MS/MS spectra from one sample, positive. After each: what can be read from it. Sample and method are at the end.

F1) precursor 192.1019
192.1023 100 precursor
150.0912 31 C9H12NO+ (C2H2O lost)
149.0816 9
134.0597 9 C8H8NO+ (C3H6O lost)
181.0728 8
107.0720 5
108.0821 5
119.0853 4 C9H11+ (C2H3NO2 lost)
133.1002 3
164.0695 3
151.0931 3
109.1003 3 C8H13+ (C3HNO2 lost)
174.0935 3
122.0616 2
106.0615 2
145.1033 2
133.0649 2 C9H9O+ (C2H5NO lost)
105.0675 2
135.0414 2
103.0586 2
128.0627 2
132.0772 2
149.1326 2
121.1050 2
147.1138 1
148.0736 1
118.0424 1
122.0350 1
ID: Ion formula C11H14NO2+; adduct and structure open. A better scan would help confirm this. RT 2.3 min.

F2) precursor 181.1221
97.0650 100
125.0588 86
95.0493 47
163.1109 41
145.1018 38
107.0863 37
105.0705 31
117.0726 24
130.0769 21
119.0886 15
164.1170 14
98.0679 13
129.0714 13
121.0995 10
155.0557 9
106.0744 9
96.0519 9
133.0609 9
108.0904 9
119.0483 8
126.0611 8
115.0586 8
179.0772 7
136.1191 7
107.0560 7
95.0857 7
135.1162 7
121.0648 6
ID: Neutral losses: H2O to 163.1109, 2 H2O to 145.1018, C4H8 to 125.0588. Small ions: 135.1162 C10H15+, 107.0863 C8H11+, 105.0705 C8H9+, 97.0650 C6H9O+, 95.0857 C7H11+, 95.0493 C6H7O+. Formula: undetermined. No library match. RT 2.8 min.

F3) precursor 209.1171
131.0854 100 C10H11+ (C2H6O3 lost)
149.0950 60
107.0863 47 C8H11+
105.0707 31 C8H9+
145.1004 28 C11H13+ (CH2O2 + H2O lost)
121.1025 26
116.0590 19
163.1132 18
109.0643 17 C7H9O+
121.0649 14 C8H9O+ (C4H8O2 lost)
132.0895 11
150.1023 11
107.0514 10
119.0858 10 C9H11+ (C3H6O3 lost)
97.0658 10 C6H9O+
108.0898 10
117.0724 9
135.0830 9
191.1040 9
135.0448 9 C8H7O2+ (C4H10O lost)
111.0425 9
95.0494 8 C6H7O+
173.1328 6
108.0570 6
123.0816 6
130.0770 6
125.0624 6
106.0703 6
ID: Ion C12H17O3+, likely [M+H]+ of C12H16O3; structure open. A better scan would help confirm this. RT 2.8 min.

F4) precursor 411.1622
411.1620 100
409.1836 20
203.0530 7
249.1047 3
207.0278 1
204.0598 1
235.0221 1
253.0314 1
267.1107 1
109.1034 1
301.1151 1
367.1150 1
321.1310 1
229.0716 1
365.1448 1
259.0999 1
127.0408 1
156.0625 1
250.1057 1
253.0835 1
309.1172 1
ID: Ion formula C18H28NaO9+; adduct and structure open. A better scan would help confirm this. RT 2.5 min.

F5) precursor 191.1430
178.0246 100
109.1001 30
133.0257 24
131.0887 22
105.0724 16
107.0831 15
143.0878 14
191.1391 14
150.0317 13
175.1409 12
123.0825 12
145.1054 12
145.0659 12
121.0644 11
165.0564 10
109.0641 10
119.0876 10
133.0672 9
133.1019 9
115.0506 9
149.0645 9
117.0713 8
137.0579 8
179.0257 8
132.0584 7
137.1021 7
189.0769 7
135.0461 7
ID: Best ion formula, uncertain: C13H19O+. Much of the strong signal is not assigned to this ion. RT 2.9 min.

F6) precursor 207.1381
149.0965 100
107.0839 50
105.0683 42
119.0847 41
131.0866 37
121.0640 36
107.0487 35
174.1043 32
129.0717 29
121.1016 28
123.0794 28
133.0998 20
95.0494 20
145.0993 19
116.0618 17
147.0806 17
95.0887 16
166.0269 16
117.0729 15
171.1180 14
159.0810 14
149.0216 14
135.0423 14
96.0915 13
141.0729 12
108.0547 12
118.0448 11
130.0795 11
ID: Ion C13H19O2+, likely [M+H]+ of C13H18O2; structure open. RT 2.6 min.

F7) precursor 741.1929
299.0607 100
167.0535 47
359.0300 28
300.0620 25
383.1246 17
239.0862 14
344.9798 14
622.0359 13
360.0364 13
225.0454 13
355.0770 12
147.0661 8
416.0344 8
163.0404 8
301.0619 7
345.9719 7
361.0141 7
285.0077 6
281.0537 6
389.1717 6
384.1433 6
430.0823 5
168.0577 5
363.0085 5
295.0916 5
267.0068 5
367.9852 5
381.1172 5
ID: Reads as siloxane background ion. A better scan would help confirm this. RT 1.3 min.

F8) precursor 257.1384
137.0597 100 C8H9O2+
105.0715 30
133.0648 28 C9H9O+
153.0170 19
138.0645 11
165.0903 8 C10H13O2+ (C3H8O3 lost)
122.0392 6
175.0767 5
135.0817 4
103.0562 4
163.0775 3
151.0742 3
193.0864 3
143.0330 3
98.9746 2
109.0266 2
104.0622 2
127.0399 2
188.0809 2
154.0193 2
ID: Ion formula C13H21O5+; adduct and structure open. A better scan would help confirm this. RT 2.4 min.

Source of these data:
Organism: Acer (maple)
MS platform: maXis
This injection: material: maple leaves; extract: dichloromethane-methanol (2:1); method: C18 reversed phase LC, maXis Q-TOF, ESI positive
Dataset: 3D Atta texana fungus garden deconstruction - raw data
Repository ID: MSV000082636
